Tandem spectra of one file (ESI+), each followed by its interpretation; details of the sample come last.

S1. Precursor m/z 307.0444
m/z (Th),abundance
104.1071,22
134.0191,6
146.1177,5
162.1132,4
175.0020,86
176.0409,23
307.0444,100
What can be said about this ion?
Losses from the precursor: C5H8O4 to 175.0020. Fragments with one fitting formula: 104.1071 C5H14NO+. Often a marker: 104.1071 (choline); isomers are possible. It comes off at 39 s.

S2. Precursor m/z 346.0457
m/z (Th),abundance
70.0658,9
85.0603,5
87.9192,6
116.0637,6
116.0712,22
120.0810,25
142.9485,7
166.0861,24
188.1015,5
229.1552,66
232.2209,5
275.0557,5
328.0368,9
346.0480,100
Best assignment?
Fragments with one fitting formula: 120.0810 C8H10N+, 116.0712 C5H10NO2+, 70.0658 C4H8N+. Often a marker: 120.0810 (phenylalanine immonium); isomers are possible. It comes off at 43 s.

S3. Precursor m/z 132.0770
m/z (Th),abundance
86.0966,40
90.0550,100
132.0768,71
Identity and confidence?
[M+H]+ of C4H9N3O2, probably Creatine, CN(CC(=O)O)C(=N)N. Likely class: Carboxylic acids and derivatives. It comes off at 48 s.
Assigned peaks: m/z 90.0550 C3H8NO2+; m/z 132.0768 C4H10N3O2+ precursor
Chance of each structure for C4H9N3O2 [M+H]+: 0.89 Creatine, CN(CC(=O)O)C(=N)N; 0.11 something else

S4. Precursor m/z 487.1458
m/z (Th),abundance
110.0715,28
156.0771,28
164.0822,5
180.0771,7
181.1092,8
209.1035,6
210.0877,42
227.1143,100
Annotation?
Fragments with one fitting formula: 156.0771 C6H10N3O2+, 110.0715 C5H8N3+. Often a marker: 110.0715 (histidine immonium); isomers are possible. It comes off at 48 s.

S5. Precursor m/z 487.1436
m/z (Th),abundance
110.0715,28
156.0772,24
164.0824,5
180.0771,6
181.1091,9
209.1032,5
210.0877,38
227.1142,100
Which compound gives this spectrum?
Fragments with one fitting formula: 156.0772 C6H10N3O2+, 110.0715 C5H8N3+. Often a marker: 110.0715 (histidine immonium); isomers are possible. It comes off at 49 s.

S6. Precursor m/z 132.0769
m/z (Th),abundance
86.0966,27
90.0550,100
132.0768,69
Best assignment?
[M+H]+ of C4H9N3O2, probably Creatine, CN(CC(=O)O)C(=N)N. Likely class: Carboxylic acids and derivatives. It comes off at 54 s.
Assigned peaks: m/z 90.0550 C3H8NO2+; m/z 132.0768 C4H10N3O2+ precursor
Chance of each structure for C4H9N3O2 [M+H]+: 0.89 Creatine, CN(CC(=O)O)C(=N)N; 0.11 something else

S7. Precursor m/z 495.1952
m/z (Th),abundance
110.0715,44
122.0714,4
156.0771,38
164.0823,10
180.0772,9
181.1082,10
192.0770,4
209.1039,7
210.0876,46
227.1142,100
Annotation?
Fragments with one fitting formula: 156.0771 C6H10N3O2+, 110.0715 C5H8N3+. Often a marker: 110.0715 (histidine immonium); isomers are possible. It comes off at 56 s.

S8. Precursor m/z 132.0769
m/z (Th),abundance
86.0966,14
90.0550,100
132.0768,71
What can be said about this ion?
[M+H]+ of C4H9N3O2, probably Creatine, CN(CC(=O)O)C(=N)N. Likely class: Carboxylic acids and derivatives. It comes off at 60 s.
Assigned peaks: m/z 90.0550 C3H8NO2+; m/z 132.0768 C4H10N3O2+ precursor
Chance of each structure for C4H9N3O2 [M+H]+: 0.89 Creatine, CN(CC(=O)O)C(=N)N; 0.11 something else

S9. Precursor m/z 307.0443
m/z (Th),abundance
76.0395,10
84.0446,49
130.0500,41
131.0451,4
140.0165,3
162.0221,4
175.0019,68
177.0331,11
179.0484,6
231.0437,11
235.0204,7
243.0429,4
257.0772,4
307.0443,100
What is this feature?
Ranked ion formulas (unconfirmed): C8H12N4O7P+ (69% of fragment height). Losses from the precursor: C5H8O4 to 175.0019. Fragments with one fitting formula: 130.0500 C5H8NO3+, 84.0446 C4H6NO+, 76.0395 C2H6NO2+. Often a marker: 84.0446 (glutamate or glutamine fragment); isomers are possible. It comes off at 61 s.

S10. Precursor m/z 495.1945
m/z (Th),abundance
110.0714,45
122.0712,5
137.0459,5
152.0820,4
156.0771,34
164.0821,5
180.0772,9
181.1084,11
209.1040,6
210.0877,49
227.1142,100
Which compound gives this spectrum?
Ranked ion formulas (unconfirmed): C18H31N4O12+ (90% of fragment height). Fragments with one fitting formula: 156.0771 C6H10N3O2+, 137.0459 C5H5N4O+, 110.0714 C5H8N3+. Often a marker: 110.0714 (histidine immonium); isomers are possible. It comes off at 62 s.

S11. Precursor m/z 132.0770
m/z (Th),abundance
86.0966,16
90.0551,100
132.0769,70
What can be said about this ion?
[M+H]+ of C4H9N3O2, probably Creatine, CN(CC(=O)O)C(=N)N. Likely class: Carboxylic acids and derivatives. It comes off at 65 s.
Assigned peaks: m/z 90.0551 C3H8NO2+; m/z 132.0769 C4H10N3O2+ precursor
Chance of each structure for C4H9N3O2 [M+H]+: 0.89 Creatine, CN(CC(=O)O)C(=N)N; 0.11 something else

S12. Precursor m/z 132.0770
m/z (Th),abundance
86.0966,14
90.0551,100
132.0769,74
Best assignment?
[M+H]+ of C4H9N3O2, probably Creatine, CN(CC(=O)O)C(=N)N. Likely class: Carboxylic acids and derivatives. It comes off at 71 s.
Assigned peaks: m/z 90.0551 C3H8NO2+; m/z 132.0769 C4H10N3O2+ precursor
Chance of each structure for C4H9N3O2 [M+H]+: 0.89 Creatine, CN(CC(=O)O)C(=N)N; 0.11 something else

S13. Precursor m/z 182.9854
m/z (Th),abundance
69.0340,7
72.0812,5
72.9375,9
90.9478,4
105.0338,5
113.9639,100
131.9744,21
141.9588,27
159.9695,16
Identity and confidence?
Reads as inorganic or metal-containing ion. It comes off at 71 s.

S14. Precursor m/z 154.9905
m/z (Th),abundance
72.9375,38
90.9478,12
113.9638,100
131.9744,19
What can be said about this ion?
Reads as inorganic or metal-containing ion. It comes off at 72 s.

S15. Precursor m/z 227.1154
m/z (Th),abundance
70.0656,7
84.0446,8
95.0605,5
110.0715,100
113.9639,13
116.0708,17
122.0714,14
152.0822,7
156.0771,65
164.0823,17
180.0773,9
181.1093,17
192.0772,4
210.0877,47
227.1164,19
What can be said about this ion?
Tentatively Carnosine, NCCC(=O)NC(Cc1cnc[nH]1)C(=O)O or a related isomer (C9H14N4O3, [M+H]+). It comes off at 74 s.
Assigned peaks: m/z 70.0656 C4H8N+; m/z 84.0446 C4H6NO+; m/z 95.0605 C5H7N2+; m/z 110.0715 C5H8N3+; m/z 116.0708 C5H10NO2+; m/z 122.0714 C6H8N3+; m/z 152.0822 C7H10N3O+; m/z 156.0771 C6H10N3O2+; m/z 164.0823 C8H10N3O+; m/z 180.0773 C8H10N3O2+; m/z 181.1093 C8H13N4O+; m/z 192.0772 C9H10N3O2+; m/z 210.0877 C9H12N3O3+; m/z 227.1164 C9H15N4O3+ precursor
Chance of each structure for C9H14N4O3 [M+H]+: 0.27 Carnosine, NCCC(=O)NC(Cc1cnc[nH]1)C(=O)O; 0.07 Alanylhistidine, CC(N)C(=O)NC(Cc1cnc[nH]1)C(=O)O; 0.66 something else

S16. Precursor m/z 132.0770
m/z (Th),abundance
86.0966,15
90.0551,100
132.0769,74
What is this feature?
[M+H]+ of C4H9N3O2, probably Creatine, CN(CC(=O)O)C(=N)N. Likely class: Carboxylic acids and derivatives. It comes off at 76 s.
Assigned peaks: m/z 90.0551 C3H8NO2+; m/z 132.0769 C4H10N3O2+ precursor
Chance of each structure for C4H9N3O2 [M+H]+: 0.88 Creatine, CN(CC(=O)O)C(=N)N; 0.12 something else

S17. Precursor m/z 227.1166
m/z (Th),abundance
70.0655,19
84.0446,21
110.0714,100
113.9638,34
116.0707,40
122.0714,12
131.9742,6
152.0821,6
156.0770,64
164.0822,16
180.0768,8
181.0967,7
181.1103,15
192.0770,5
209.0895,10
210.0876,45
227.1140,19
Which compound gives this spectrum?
Tentatively Carnosine, NCCC(=O)NC(Cc1cnc[nH]1)C(=O)O or a related isomer (C9H14N4O3, [M+H]+). It comes off at 80 s.
Assigned peaks: m/z 70.0655 C4H8N+; m/z 84.0446 C4H6NO+; m/z 110.0714 C5H8N3+; m/z 116.0707 C5H10NO2+; m/z 122.0714 C6H8N3+; m/z 152.0821 C7H10N3O+; m/z 156.0770 C6H10N3O2+; m/z 164.0822 C8H10N3O+; m/z 180.0768 C8H10N3O2+; m/z 192.0770 C9H10N3O2+; m/z 210.0876 C9H12N3O3+; m/z 227.1140 C9H15N4O3+ precursor
Chance of each structure for C9H14N4O3 [M+H]+: 0.27 Carnosine, NCCC(=O)NC(Cc1cnc[nH]1)C(=O)O; 0.07 Alanylhistidine, CC(N)C(=O)NC(Cc1cnc[nH]1)C(=O)O; 0.66 something else

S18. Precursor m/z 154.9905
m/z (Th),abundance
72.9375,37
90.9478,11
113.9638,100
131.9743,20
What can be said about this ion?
Reads as inorganic or metal-containing ion. It comes off at 83 s.

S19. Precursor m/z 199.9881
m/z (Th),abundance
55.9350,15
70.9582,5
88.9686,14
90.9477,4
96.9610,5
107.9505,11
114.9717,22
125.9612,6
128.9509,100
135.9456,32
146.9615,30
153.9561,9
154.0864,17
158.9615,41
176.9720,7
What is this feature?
Reads as inorganic or metal-containing ion. It comes off at 84 s.

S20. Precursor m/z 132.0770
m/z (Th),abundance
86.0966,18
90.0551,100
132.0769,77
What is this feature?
[M+H]+ of C4H9N3O2, probably Creatine, CN(CC(=O)O)C(=N)N. Likely class: Carboxylic acids and derivatives. It comes off at 87 s.
Assigned peaks: m/z 90.0551 C3H8NO2+; m/z 132.0769 C4H10N3O2+ precursor
Chance of each structure for C4H9N3O2 [M+H]+: 0.88 Creatine, CN(CC(=O)O)C(=N)N; 0.12 something else

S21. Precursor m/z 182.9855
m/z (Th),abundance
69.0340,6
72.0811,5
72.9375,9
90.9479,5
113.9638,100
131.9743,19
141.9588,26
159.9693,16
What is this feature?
Reads as inorganic or metal-containing ion. It comes off at 88 s.

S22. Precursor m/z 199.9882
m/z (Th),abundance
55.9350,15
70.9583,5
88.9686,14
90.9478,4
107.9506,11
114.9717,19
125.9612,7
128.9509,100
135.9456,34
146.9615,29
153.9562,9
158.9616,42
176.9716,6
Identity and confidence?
Reads as inorganic or metal-containing ion. It comes off at 89 s.

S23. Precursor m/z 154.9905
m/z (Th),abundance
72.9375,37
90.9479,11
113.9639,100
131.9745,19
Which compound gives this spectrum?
Reads as inorganic or metal-containing ion. It comes off at 89 s.

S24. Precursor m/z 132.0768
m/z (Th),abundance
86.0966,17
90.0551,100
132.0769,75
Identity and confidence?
[M+H]+ of C4H9N3O2, probably Creatine, CN(CC(=O)O)C(=N)N. Likely class: Carboxylic acids and derivatives. It comes off at 92 s.
Assigned peaks: m/z 90.0551 C3H8NO2+; m/z 132.0769 C4H10N3O2+ precursor
Chance of each structure for C4H9N3O2 [M+H]+: 0.88 Creatine, CN(CC(=O)O)C(=N)N; 0.12 something else

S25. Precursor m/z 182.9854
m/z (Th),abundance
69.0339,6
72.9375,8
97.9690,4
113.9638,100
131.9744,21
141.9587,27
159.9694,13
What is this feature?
Reads as inorganic or metal-containing ion. It comes off at 93 s.

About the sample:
Mass spectrometer: Q Exactive
Material: Beef
Method: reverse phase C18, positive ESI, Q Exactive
Extract: methanol-water 1:1
Project: Burger ingredients common human diet
Keywords: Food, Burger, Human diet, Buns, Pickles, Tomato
